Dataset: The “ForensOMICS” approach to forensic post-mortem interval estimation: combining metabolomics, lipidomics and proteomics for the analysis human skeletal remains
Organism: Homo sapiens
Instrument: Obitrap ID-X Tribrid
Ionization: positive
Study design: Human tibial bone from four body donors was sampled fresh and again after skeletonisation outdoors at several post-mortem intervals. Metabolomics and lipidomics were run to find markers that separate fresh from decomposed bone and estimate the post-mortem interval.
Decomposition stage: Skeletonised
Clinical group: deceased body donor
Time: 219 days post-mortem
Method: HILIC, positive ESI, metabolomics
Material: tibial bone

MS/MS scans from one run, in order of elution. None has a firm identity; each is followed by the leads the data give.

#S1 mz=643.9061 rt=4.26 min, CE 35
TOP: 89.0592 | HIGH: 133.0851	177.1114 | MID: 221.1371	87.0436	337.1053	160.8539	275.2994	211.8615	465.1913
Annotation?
No confident formula. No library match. The spectrum may be mixed.

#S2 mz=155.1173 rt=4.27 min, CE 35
TOP: 155.1173 [precursor] | MID: 112.0739	70.0648 [C4H8N+ loss of C4H7NO]	138.0909 [C8H12NO+ loss of NH3]	137.1071 [C8H13N2+ loss of H2O] | LOW: 72.0807 [C4H10N+ loss of C4H5NO]	97.0883	67.0539 [C5H7+ loss of C3H8N2O]	120.8654	107.9424
What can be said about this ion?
The ion is C8H15N2O+. The spectrum may be mixed.
Chance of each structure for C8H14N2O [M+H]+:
C1CC2OC2C2(C1)NCCN2 (in silico) 0.07
1,2,4,6-tetramethyl-2,5-diazabicyclo[2.2.0]hexan-3-one, CC1NC2(C)C(=O)N(C)C12C 0.06
Loline, CNC1C2CN3CCC(O2)C13 0.04
something else 0.83

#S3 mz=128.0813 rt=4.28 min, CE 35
TOP: 128.0813 [precursor] | HIGH: 58.0648 [C3H8N+ loss of C2H2N2O]	57.0444 [C2H5N2+ loss of C3H5NO]	71.0600 [C3H7N2+ loss of C2H3NO]	70.0648 [C4H8N+ loss of CH2N2O] | MID: 100.0865 [C4H10N3+ loss of CO]	86.0790	73.0750 [C3H9N2+ loss of C2HNO] | LOW: 55.0539 [C4H7+ loss of CH3N3O]	71.0621
Which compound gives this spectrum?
Best ion formula, uncertain: C5H10N3O+.

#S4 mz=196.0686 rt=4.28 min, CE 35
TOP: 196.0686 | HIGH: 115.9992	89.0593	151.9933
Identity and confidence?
Best ion formula, uncertain: C6H11N3NaO3+. This ion alone may not settle the call.

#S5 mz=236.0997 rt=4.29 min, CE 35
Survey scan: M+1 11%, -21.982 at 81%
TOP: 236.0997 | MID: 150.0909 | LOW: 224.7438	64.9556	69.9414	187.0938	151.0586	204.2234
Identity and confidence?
The ion is C9H15N3NaO3+. This ion alone may not settle the call.

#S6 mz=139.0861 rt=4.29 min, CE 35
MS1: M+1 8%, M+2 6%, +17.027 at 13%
TOP: 70.0647 [C4H8N+ loss of C3H3NO] | HIGH: 57.9345	116.9718 | MID: 58.0648 [C3H8N+ loss of C4H3NO]	72.9073
Which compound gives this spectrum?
Likely formula C7H10N2O ([M+H]+, ion C7H11N2O+).
Chance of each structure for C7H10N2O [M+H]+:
3-amino-5,6,7,7a-tetrahydro-1H-pyrrolizin-1-one, NC1=CC(=O)C2CCCN12 0.28
3-imino-5,6,7,8-tetrahydropyrrolizin-1-ol, N=C1C=C(O)C2CCCN12 0.09
something else 0.63

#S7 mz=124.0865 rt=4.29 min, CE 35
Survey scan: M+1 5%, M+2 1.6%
TOP: 56.0491 [C3H6N+ loss of C3H4N2]	53.0383 [C4H5+ loss of C2H5N3]	84.0552 [C3H6N3+ loss of C3H4] | HIGH: 84.0803 [C5H10N+ loss of CN2]	71.0124	81.0330	108.0440	55.0539 [C4H7+ loss of C2H3N3]	70.0648 [C4H8N+ loss of C2H2N2]	109.0755
Annotation?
Likely formula C6H9N3 ([M+H]+, ion C6H10N3+).

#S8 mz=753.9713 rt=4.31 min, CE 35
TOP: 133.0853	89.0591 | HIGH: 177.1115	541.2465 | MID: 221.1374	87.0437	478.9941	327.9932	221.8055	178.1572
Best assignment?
No confident formula. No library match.

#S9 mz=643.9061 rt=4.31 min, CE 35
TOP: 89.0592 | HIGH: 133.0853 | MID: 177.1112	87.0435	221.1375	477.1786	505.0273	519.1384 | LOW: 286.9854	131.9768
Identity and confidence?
No confident formula. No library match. The spectrum may be mixed.

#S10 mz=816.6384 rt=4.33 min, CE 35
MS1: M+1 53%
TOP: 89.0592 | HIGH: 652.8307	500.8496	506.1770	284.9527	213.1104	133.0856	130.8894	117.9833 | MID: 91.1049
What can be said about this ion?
Best ion formula, uncertain: C42H90NO13+. Much of the strong signal is not assigned to this ion.

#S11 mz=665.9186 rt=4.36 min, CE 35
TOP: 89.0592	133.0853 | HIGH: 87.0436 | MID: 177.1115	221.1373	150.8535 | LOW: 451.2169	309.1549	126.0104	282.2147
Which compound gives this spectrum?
No confident formula. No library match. The spectrum may be mixed.

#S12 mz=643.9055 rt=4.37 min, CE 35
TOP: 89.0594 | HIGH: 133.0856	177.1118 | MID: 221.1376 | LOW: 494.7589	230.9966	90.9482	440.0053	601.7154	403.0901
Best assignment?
No confident formula. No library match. The spectrum may be mixed.

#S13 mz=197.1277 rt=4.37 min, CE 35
TOP: 70.0647 [C4H8N+ loss of C6H9NO2] | HIGH: 197.1276 [precursor] | MID: 137.1067 [C8H13N2+ loss of C2H4O2]	179.1172 [C10H15N2O+ loss of H2O] | LOW: 151.1226 [C9H15N2+ loss of CH2O2]	193.2246	126.8503
What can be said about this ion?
Likely formula C10H16N2O2 ([M+H]+, ion C10H17N2O2+). The spectrum may be mixed.

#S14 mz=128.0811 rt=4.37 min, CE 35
TOP: 70.0648 [C4H8N+ loss of CH2N2O]
Identity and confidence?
Likely formula C5H9N3O ([M+H]+, ion C5H10N3O+). The spectrum may be mixed.
Chance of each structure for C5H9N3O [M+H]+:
2-imino-1,5-dimethylimidazolidin-4-one, CC1C(=O)NC(=N)N1C 0.15
something else 0.85

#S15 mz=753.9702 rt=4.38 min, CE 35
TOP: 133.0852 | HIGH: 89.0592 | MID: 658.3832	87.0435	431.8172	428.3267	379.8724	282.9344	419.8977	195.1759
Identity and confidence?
No confident formula. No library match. The spectrum may be mixed.

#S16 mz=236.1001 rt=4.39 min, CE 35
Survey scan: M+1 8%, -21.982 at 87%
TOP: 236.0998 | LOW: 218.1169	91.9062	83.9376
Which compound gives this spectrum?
The ion is C9H15N3NaO3+. This ion alone may not settle the call.

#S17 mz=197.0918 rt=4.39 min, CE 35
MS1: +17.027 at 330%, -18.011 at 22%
TOP: 70.0648 [C4H8N+ loss of C5H5NO3] | MID: 179.1170	137.1069	138.1100	125.9639	139.0131 [C5H3N2O3+ loss of C4H10]	55.0654 | LOW: 109.9826	54.0069	89.1125
What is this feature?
Best ion formula, uncertain: C9H13N2O3+.

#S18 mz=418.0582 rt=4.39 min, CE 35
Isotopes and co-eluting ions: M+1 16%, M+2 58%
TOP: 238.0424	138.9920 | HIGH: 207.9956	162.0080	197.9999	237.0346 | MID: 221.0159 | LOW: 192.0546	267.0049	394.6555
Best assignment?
Likely metal adduct ion.

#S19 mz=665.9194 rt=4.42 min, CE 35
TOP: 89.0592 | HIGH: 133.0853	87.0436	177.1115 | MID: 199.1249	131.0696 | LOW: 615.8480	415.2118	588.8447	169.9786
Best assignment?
No confident formula. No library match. The spectrum may be mixed.

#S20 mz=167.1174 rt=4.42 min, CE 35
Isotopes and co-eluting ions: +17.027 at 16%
TOP: 167.1172 [precursor] | MID: 149.1067 [C9H13N2+ loss of H2O]	137.1067 [C8H13N2+ loss of CH2O]	84.9593 | LOW: 108.0674 [C6H8N2+•]	74.9766
Which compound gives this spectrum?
Likely formula C9H14N2O ([M+H]+, ion C9H15N2O+).
Chance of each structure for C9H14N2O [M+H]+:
[1-(5-ethyl-1H-imidazol-2-yl)cyclopropyl]methanol, CCc1cnc(C2(CO)CC2)[nH]1 0.08
CCc1nc(CCO)cnc1C (in silico) 0.07
something else 0.85

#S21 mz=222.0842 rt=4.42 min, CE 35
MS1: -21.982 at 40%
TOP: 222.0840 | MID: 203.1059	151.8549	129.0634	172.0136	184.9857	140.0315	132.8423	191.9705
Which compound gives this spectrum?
The ion is C8H13N3NaO3+. This ion alone may not settle the call.

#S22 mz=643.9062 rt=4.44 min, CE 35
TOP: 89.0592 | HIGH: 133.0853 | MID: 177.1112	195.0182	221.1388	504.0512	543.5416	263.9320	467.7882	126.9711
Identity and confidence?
No confident formula. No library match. The spectrum may be mixed.

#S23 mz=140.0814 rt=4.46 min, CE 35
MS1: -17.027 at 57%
TOP: 140.0812 [precursor] | MID: 122.0707 [C6H8N3+ loss of H2O]	57.9345	116.9715	123.0546 [C6H7N2O+ loss of NH3]	97.0756 [C5H9N2+ loss of HNCO] | LOW: 58.0649 [C3H8N+ loss of C3H2N2O]	70.0647 [C4H8N+ loss of C2H2N2O]	88.0475	134.1088
Annotation?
Likely formula C6H9N3O ([M+H]+, ion C6H10N3O+).
Chance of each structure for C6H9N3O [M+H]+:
1,2,3a,4,5,6-hexahydropyrazolo[3,4-b]pyridin-3-one, O=C1NNC2=NCCCC12 0.20
4-Amino-5-hydroxymethyl-2-methylpyrimidine, Cc1ncc(CO)c(=N)[nH]1 0.11
4-amino-5,6-dimethyl-1H-pyrimidin-2-one, Cc1[nH]c(=O)nc(N)c1C 0.03
something else 0.66

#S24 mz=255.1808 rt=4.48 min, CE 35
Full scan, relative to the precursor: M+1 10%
TOP: 70.0647 [C4H8N+ loss of C8H15N3O2] | MID: 112.0863 [C5H10N3+ loss of C7H13NO2]
Identity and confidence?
Best ion formula, uncertain: C12H23N4O2+.

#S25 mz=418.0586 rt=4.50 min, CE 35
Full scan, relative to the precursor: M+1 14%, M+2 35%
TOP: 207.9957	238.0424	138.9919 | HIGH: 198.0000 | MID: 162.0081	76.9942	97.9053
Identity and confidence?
Likely metal adduct ion.

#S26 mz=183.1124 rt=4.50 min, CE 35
TOP: 70.0647 [C4H8N+ loss of C5H7NO2] | HIGH: 124.0751 [C7H10NO+ loss of C2H5NO]	183.1122 [precursor]	83.0599 [C4H7N2+ loss of C5H8O2] | MID: 113.9631	123.0549 [C6H7N2O+ loss of C3H8O]	55.0540 [C4H7+ loss of C5H8N2O2]	97.0755 [C5H9N2+ loss of C4H6O2]	148.9285	101.0592 [C5H9O2+ loss of C4H6N2]
Best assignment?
Likely formula C9H14N2O2 ([M+H]+, ion C9H15N2O2+). The spectrum may be mixed.

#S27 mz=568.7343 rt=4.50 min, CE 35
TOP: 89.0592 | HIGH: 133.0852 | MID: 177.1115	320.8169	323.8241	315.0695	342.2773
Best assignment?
No confident formula. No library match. The spectrum may be mixed.

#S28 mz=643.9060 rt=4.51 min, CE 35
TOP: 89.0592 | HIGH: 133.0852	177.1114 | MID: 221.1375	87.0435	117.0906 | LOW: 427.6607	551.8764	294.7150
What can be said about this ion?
No confident formula. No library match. The spectrum may be mixed.

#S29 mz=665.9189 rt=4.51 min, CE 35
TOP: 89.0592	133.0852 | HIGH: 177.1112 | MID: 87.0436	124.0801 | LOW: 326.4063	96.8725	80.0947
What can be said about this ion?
No confident formula. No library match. The spectrum may be mixed.

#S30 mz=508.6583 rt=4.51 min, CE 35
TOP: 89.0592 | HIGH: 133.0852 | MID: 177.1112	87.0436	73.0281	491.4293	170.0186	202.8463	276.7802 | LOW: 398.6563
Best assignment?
No confident formula. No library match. The spectrum may be mixed.

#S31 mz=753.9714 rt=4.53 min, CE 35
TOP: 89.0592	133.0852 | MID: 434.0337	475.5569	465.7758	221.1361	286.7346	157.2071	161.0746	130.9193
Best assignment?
No confident formula. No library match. The spectrum may be mixed.

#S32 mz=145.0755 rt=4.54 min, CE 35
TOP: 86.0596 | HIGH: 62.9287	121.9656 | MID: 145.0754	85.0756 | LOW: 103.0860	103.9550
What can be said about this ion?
Best ion formula, uncertain: C9H9N2+. This spectrum alone may not be enough to confirm it. Much of the strong signal is not assigned to this ion. The spectrum may be mixed.

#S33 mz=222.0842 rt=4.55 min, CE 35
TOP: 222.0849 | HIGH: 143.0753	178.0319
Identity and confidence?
The ion is C8H13N3NaO3+. This ion alone may not settle the call. The spectrum may be mixed.

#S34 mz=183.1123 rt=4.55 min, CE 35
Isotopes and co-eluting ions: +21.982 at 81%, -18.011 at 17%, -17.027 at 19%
TOP: 83.0599 [C4H7N2+ loss of C5H8O2]	183.1121 [precursor] | HIGH: 124.0751 [C7H10NO+ loss of C2H5NO]	70.0647 [C4H8N+ loss of C5H7NO2]	55.0540 [C4H7+ loss of C5H8N2O2] | MID: 97.0755 [C5H9N2+ loss of C4H6O2]	123.0548 [C6H7N2O+ loss of C3H8O]	113.9632	81.0894	100.0217
Annotation?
Likely formula C9H14N2O2 ([M+H]+, ion C9H15N2O2+).
